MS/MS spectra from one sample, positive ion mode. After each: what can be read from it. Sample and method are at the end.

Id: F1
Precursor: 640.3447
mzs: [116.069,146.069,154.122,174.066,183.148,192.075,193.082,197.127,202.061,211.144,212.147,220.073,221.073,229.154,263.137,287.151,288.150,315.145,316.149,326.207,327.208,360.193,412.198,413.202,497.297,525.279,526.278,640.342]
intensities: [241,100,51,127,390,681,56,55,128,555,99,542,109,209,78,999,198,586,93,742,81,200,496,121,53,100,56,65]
assignment: ["C5H10NO2+",null,"C9H16NO+","C9H8N3O+","C10H19N2O+","C9H10N3O2+",null,"C10H17N2O2+","C10H8N3O2+","C11H19N2O2+",null,null,null,"C11H21N2O3+","C14H19N2O3+",null,null,null,null,null,null,null,"C21H26N5O4+",null,null,null,null,"C32H46N7O7+ (precursor)"]
Annotation: Likely formula C32H45N7O7 ([M+H]+, ion C32H46N7O7+). Likely class: Carboxylic acids and derivatives. Estimated probability 0.80. It comes off at 3.3 min.

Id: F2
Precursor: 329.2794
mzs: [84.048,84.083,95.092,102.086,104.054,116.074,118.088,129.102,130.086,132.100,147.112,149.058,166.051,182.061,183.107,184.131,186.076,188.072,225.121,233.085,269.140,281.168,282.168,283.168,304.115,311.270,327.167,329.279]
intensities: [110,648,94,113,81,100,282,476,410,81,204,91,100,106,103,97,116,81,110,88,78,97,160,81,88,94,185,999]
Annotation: Ion formula C18H37N2O3+; adduct and structure open. It comes off at 3.3 min.

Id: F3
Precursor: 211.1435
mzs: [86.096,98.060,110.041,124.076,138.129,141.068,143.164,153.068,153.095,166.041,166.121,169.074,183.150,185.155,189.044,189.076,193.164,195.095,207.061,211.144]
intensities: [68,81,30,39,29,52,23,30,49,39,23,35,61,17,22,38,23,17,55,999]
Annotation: Tentative composition C11H19N2O2+. It comes off at 3.3 min.

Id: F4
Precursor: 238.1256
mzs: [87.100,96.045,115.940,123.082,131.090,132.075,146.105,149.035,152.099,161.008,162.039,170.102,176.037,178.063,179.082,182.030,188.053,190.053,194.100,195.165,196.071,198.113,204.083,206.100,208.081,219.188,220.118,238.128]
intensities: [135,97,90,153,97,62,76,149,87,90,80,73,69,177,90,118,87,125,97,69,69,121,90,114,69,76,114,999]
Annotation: Neutral losses: CH4O to 206.100. By mass alone: 96.045 C5H6NO+. It comes off at 3.3 min.

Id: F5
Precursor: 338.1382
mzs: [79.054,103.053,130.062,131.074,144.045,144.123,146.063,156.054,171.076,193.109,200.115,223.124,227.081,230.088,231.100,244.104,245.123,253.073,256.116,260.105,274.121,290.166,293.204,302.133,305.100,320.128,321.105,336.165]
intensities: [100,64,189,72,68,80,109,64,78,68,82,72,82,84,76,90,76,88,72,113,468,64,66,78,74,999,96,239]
assignment: ["C6H7+","C8H7+",null,null,"C9H6NO+ (C11H14O3 lost)",null,null,null,null,null,null,null,null,null,"C14H15O3+ (C6H5NO lost)",null,null,null,null,"C18H14NO+ (C2H6O3 lost)","C19H16NO+ (CH2O2 + H2O lost)",null,null,null,null,"C20H18NO3+ (H2O lost)",null,null]
Annotation: Tentative composition C20H20NO4+. Estimated probability 0.59. It comes off at 3.3 min.

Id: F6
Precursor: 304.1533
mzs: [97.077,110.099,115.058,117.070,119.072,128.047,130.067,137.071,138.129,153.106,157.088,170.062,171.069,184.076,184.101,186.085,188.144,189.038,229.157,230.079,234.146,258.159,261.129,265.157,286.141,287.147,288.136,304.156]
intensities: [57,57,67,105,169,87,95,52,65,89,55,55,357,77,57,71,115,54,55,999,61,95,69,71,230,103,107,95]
assignment: [null,null,null,"C9H9+ (C8H13NO4 lost)",null,null,null,null,"C9H16N+ (C8H6O4 lost)",null,null,null,null,"C12H10NO+ (C5H12O3 lost)",null,null,"C13H18N+ (C4H4O4 lost)",null,"C16H21O+ (CHNO3 lost)","C13H12NO3+ (C4H10O lost)","C14H20NO2+ (C3H2O2 lost)",null,null,null,"C17H20NO3+ (H2O lost)",null,null,"C17H22NO4+ (precursor)"]
Annotation: Tentative composition C17H22NO4+. Estimated probability 0.68. It comes off at 3.4 min.
Chance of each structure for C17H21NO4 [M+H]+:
- Hydromorphinol, CN1CCC23c4c5ccc(O)c4OC2C(O)CCC3(O)C1C5: 0.10
- CCc1cc2c(cc1=COCC(C)C)NC=C(C(=O)O)C=2O: 0.03
- not listed: 0.87

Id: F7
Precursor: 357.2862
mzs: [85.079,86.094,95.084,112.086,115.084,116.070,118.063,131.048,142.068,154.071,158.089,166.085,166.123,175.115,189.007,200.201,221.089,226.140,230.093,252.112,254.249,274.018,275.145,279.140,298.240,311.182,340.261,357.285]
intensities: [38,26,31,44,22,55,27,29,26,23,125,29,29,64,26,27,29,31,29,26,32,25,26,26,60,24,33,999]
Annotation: Tentative composition C18H37N4O3+. It comes off at 3.4 min.

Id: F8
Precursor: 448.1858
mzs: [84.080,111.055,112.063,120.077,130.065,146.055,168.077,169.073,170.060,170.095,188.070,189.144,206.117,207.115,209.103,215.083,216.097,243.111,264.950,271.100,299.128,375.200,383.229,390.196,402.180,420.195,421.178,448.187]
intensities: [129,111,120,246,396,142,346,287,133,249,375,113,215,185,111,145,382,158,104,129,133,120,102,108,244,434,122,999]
assignment: ["C5H10N+","C5H7N2O+",null,"C3H10N3O2+","C9H8N+","C4H8N3O3+","C7H10N3O2+",null,"C11H8NO+","C12H12N+","C11H10NO2+",null,"C12H16NO2+","C16H15+",null,null,"C8H14N3O4+","C14H15N2O2+",null,null,"C18H19O4+ (C7H7N3O lost)",null,null,null,"C24H24N3O3+ (CH2O2 lost)",null,"C24H25N2O5+ (HCN lost)","C25H26N3O5+ (precursor)"]
Annotation: Tentative composition C25H26N3O5+. A better scan would help confirm this. Estimated probability 0.80. It comes off at 3.4 min.

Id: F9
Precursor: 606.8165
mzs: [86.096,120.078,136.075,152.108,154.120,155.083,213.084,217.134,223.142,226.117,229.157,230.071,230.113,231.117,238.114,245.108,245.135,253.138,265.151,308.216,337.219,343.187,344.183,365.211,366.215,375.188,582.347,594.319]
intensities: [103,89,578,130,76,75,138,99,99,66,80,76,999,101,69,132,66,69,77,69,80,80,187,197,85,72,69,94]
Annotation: By mass alone: 152.108 C9H14NO+, 86.096 C5H12N+. It comes off at 3.4 min.

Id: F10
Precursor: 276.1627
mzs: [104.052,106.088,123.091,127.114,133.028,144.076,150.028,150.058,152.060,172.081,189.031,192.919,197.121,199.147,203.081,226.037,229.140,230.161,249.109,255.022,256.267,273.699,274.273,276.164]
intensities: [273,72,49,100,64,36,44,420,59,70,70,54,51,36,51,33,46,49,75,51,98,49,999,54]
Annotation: Ion formula C13H26NO3S+; adduct and structure open. A better scan would help confirm this. Much of the strong signal is not assigned to this ion. It comes off at 3.5 min.

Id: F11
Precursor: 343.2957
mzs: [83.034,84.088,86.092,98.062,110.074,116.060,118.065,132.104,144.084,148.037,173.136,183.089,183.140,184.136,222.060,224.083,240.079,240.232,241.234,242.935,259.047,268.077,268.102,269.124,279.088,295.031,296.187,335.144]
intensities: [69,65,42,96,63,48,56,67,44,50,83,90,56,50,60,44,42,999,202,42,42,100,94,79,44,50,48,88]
assignment: [null,null,null,null,null,null,"C8H8N+",null,null,null,null,null,null,null,null,null,null,"C15H30NO+ (C4H9NO2 lost)",null,null,null,null,null,null,null,null,null,null]
Annotation: Tentative composition C19H39N2O3+. Estimated probability 0.89. It comes off at 3.5 min.

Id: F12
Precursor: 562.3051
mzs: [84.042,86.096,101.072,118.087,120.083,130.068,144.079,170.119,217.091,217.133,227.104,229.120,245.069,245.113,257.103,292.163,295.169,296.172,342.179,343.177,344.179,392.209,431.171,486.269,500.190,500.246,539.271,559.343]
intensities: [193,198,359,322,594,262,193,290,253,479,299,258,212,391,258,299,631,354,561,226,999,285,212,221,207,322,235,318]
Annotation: By mass alone: 118.087 C5H12NO2+, 101.072 C4H9N2O+, 86.096 C5H12N+. Often a marker: 86.096 (leucine or isoleucine immonium); isomers are possible. It comes off at 3.5 min.

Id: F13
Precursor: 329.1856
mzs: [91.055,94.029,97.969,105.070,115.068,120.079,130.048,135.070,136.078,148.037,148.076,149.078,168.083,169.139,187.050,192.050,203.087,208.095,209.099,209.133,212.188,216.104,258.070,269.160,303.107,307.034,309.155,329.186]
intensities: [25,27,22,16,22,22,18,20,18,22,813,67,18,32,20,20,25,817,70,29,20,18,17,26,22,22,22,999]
assignment: [null,null,null,null,null,null,null,null,null,null,"C9H10NO+ (C10H15NO2 lost)",null,null,null,null,null,null,"C11H14NO3+ (C8H11N lost)",null,null,null,null,null,null,null,null,null,"C19H25N2O3+ (precursor)"]
Annotation: Tentative composition C19H25N2O3+. Estimated probability 0.67. It comes off at 3.6 min.

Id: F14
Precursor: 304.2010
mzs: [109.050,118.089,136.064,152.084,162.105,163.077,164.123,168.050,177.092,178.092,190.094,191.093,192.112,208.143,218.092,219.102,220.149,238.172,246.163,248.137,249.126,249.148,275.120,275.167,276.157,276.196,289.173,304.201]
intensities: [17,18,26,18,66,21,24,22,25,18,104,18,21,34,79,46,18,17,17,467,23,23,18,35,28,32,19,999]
assignment: [null,null,null,null,null,null,null,null,"C11H13O2+ (C6H13N3 lost)",null,null,null,"C10H14N3O+ (C7H12O lost)","C11H18N3O+ (C6H8O lost)","C11H12N3O2+ (C6H14 lost)",null,null,null,null,"C13H18N3O2+ (C4H8 lost)",null,null,null,null,null,null,null,"C17H26N3O2+ (precursor)"]
Annotation: Tentative composition C17H26N3O2+. A better scan would help confirm this. Estimated probability 0.63. It comes off at 3.6 min.

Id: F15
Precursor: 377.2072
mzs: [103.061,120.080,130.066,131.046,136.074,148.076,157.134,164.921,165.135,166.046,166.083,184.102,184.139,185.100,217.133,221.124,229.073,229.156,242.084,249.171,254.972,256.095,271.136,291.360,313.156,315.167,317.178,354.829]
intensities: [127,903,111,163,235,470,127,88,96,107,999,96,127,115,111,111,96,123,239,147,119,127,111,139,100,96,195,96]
assignment: [null,"C8H10N+","C9H8N+",null,"C8H10NO+","C9H10NO+","C8H17N2O+",null,null,null,null,null,null,null,"C13H17N2O+ (C7H12O4 lost)",null,null,"C16H21O+ (C4H8N2O4 lost)",null,"C12H25O5+ (C8H4N2 lost)",null,null,null,null,"C18H21N2O3+ (C2H8O2 lost)","C18H23N2O3+ (C2H6O2 lost)",null,null]
Annotation: Likely formula C20H28N2O5 ([M+H]+, ion C20H29N2O5+). Estimated probability 0.82. It comes off at 3.7 min.

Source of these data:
Organism or sample type: Escherichia coli
Acquired on: maXis 4G
Material: culture supernatant
Extract: solid-phase extraction, methanol eluate
Medium: tryptic soy broth
Study: AMG Bloom Attack
